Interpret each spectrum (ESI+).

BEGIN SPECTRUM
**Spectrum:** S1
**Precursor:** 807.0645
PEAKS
183.0643;5
185.0396;5
185.0810;7
277.0321;50 <C11H10NaO7+>
278.0330;12
303.0138;5
305.0111;4 <C8H10NaO11+>
487.0452;6
644.0124;10
807.0640;100 <C34H24NaO22+ (precursor)>
END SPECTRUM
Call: Ion C34H24NaO22+, likely [M+Na]+ of C34H24O22; structure open. Likely class: Tannins. Estimated probability 0.86. Elutes at 1.2 min.
Chance of each structure for C34H24O22 [M+Na]+: Pedunculagin, O=C1OCC2OC(O)C3OC(=O)c4cc(O)c(O)c(O)c4-c4c(cc(O)c(O)c4O)C(=O)OC3C2OC(=O)c2cc(O)c(O)c(O)c2-c2c1cc(O)c(O)c2O: 28% | O=C1OCC2OC(O)C3OC(=O)c4cc(O)c(O)c(O)c4-c4c(cc(O)c(O)c4O)C(=O)OC2C3OC(=O)c2cc(O)c(O)c(O)c2-c2c1cc(O)c(O)c2O: 3% | other: 69%

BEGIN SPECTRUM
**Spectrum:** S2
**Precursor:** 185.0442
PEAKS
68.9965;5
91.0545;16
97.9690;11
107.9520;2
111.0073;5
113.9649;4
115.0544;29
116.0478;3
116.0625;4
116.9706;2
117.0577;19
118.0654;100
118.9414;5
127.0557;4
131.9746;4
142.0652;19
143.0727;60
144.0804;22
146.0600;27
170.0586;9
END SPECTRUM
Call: Small ions: 118.0654 C8H8N+, 115.0544 C9H7+. Elutes at 1.5 min.

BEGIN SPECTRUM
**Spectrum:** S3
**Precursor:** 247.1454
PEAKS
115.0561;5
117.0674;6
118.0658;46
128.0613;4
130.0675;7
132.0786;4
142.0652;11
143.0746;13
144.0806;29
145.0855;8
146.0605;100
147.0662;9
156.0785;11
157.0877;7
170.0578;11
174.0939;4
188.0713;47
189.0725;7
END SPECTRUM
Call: Neutral losses: C3H9N to 188.0713. Small ions: 144.0806 C10H10N+, 142.0652 C10H8N+, 118.0658 C8H8N+. Elutes at 2.5 min.

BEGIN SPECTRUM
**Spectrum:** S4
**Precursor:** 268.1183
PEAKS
88.0407;29
91.0551;19 <C7H7+>
117.0705;20 <C9H9+>
129.0705;100 <C10H9+>
130.0723;6
135.0809;5 <C9H11O+>
144.0817;42 <C10H10N+>
145.0664;21
151.0355;6
154.0643;24
172.0762;75 <C11H10NO+ (C2H8O4 lost)>
173.0588;14
190.0852;43
194.0123;5
204.0998;10
232.0992;6
END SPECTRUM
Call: Ion C13H18NO5+, likely [M+H]+ of C13H17NO5; structure open. Estimated probability 0.77. Elutes at 3.2 min.

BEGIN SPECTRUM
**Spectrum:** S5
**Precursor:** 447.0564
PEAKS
137.0596;3
165.0550;8 <C9H9O3+>
231.0293;3
259.0240;6 <C13H7O6+>
277.0344;25 <C13H9O7+>
278.0388;4
287.0550;100 <C15H11O6+>
288.0597;11
303.0134;4
317.1010;4
END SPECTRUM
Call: Ion formula probably C20H15O12+. Likely class: Tannins. Estimated probability 0.60. Elutes at 3.3 min.

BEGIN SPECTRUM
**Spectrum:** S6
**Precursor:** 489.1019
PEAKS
98.9760;7
140.9839;5
152.9861;6
158.9971;7
189.0235;6 <C3H9O9+>
201.0065;17
219.0169;9
237.0298;10
287.0588;12
309.0374;100 <C15H10NaO6+>
309.0614;89 <C14H13O8+>
310.0401;25
327.0483;56 <C15H12NaO7+>
327.0738;75
328.0493;12
425.1429;21
441.1060;96
442.1127;12
443.1068;6
471.0903;50 <C21H20NaO11+ (H2O lost)>
472.0905;7
489.0991;64 <C21H22NaO12+ (precursor)>
END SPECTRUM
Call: Ion C21H22NaO12+, likely [M+Na]+ of C21H22O12; structure open. A better scan would help confirm this. Estimated probability 0.91. Elutes at 3.4 min.

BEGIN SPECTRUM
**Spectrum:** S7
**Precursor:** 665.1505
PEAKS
123.0448;6 <C7H7O2+>
127.0400;26 <C6H7O3+>
135.0448;10 <C8H7O2+>
139.0391;15 <C7H7O3+>
151.0380;8
163.0385;16 <C9H7O3+>
233.0437;9
247.0607;25 <C13H11O5+>
248.0614;8
257.0427;10
259.0601;10 <C14H11O5+>
271.0596;22 <C15H11O5+>
275.0567;25
283.0612;11 <C16H11O5+>
287.0580;20
288.0568;6
289.0705;11 <C15H13O6+>
301.0711;13 <C16H13O6+>
409.0914;20 <C22H17O8+>
495.0871;5
622.0293;100
623.0307;12
END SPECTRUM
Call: Ion C33H29O15+, likely [M+H]+ of C33H28O15; structure open. Estimated probability 0.93. Elutes at 3.6 min.
Chance of each structure for C33H28O15 [M+H]+: O=C(O)CC(=O)OC1Cc2c(O)cc(O)c(C3c4c(O)cc(O)cc4OC(c4ccc(O)c(O)c4)C3O)c2OC1c1ccc(O)c(O)c1 (in silico): 10% | other: 90%

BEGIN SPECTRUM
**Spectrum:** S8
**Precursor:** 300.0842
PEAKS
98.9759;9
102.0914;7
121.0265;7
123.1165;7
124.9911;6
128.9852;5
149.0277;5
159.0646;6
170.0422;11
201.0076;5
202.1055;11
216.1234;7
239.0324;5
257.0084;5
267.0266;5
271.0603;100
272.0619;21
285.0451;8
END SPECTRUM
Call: Ion formula probably C14H15NNaO5+. Another ion of the same compound would help confirm this. Elutes at 3.8 min.

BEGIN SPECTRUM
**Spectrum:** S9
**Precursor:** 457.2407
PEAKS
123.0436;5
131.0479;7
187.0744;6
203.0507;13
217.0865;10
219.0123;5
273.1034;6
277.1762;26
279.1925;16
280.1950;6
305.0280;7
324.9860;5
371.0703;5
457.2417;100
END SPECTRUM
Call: Ion formula probably C21H38NaO9+. Elutes at 3.8 min.

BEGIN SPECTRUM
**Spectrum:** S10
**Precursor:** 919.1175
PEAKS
127.0401;4
129.0550;4
153.0178;5 <C7H5O4+>
169.0473;14 <C6H10NaO4+>
271.0582;3
273.0770;2
277.0368;4
301.1268;21
302.0768;2
303.0128;13
304.0187;5
324.9956;78
326.0003;11
343.0063;11 <C14H8NaO9+>
393.0936;3
427.0279;6 <C18H12NaO11+>
428.0270;2
453.0043;3
471.0521;100
472.0572;21
473.0627;4
547.2175;2
END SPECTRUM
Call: Ion formula probably C40H32NaO24+. Estimated probability 0.80. Elutes at 3.9 min.

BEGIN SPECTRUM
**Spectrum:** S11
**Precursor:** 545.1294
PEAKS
121.0271;2
163.0388;2
165.0191;3
216.9779;3
229.0524;2
231.0656;4 <C13H11O4+>
255.0660;2
261.0396;5 <C13H9O6+>
271.0603;100 <C15H11O5+>
272.0622;18
277.0321;2
285.0763;5 <C16H13O5+>
295.0645;3
337.0742;16
338.0725;4
340.0576;2
355.0821;11 <C19H15O7+>
365.0662;11 <C20H13O7+>
366.0664;3
383.0750;21
384.0839;4
543.2358;8
END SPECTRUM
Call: Ion formula probably C26H25O13+. Estimated probability 0.90. Elutes at 3.9 min.

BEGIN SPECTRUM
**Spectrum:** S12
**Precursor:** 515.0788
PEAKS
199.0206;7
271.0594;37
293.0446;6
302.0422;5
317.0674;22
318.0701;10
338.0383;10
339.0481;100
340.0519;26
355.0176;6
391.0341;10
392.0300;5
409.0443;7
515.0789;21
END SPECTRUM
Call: Ion C22H20NaO13+, likely [M+Na]+ of C22H20O13; structure open. Elutes at 4.3 min.

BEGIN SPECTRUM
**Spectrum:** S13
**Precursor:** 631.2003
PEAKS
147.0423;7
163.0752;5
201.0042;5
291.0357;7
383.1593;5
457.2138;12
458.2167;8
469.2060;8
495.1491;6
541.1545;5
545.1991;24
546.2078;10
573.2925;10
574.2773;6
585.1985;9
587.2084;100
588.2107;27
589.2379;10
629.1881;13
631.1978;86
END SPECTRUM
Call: Ion formula probably C29H36NaO14+. Elutes at 4.4 min.

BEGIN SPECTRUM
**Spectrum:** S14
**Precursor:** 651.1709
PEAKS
283.0602;89 <C16H11O5+>
284.0624;19
285.0680;3
383.1494;3
403.1171;100 <C24H19O6+>
404.1228;30
405.1395;4
648.4084;3
651.1691;5 <C33H31O14+ (precursor)>
END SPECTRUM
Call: Ion formula probably C33H31O14+. Estimated probability 0.77. Elutes at 4.5 min.

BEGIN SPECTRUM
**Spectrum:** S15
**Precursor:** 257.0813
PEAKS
103.0554;8 <C8H7+>
131.0484;27 <C9H7O+>
153.0183;100 <C7H5O4+>
154.0241;4
257.0814;15 <C15H13O4+ (precursor)>
END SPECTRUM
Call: [M+H]+ of C15H12O4; a weak lead is Pinocembrin, O=C1CC(c2ccccc2)Oc2cc(O)cc(O)c21 or something close to it. A better scan would help confirm this. Estimated probability 0.59. Elutes at 4.7 min.
Chance of each structure for C15H12O4 [M+H]+: Pinocembrin, O=C1CC(c2ccccc2)Oc2cc(O)cc(O)c21: 38% | Pinocembrin chalcone, O=C(C=Cc1ccccc1)c1c(O)cc(O)cc1O: 12% | other: 50%

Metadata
Source given for the study: food metagenome
Mass spectrometer: maXis
Preparation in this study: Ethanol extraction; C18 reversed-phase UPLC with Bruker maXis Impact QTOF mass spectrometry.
Sample metadata: material: food; method: C18 RP-UPLC, Bruker maXis Impact QTOF; extract: ethanol
Title: ONR - Human Diet - QTOF
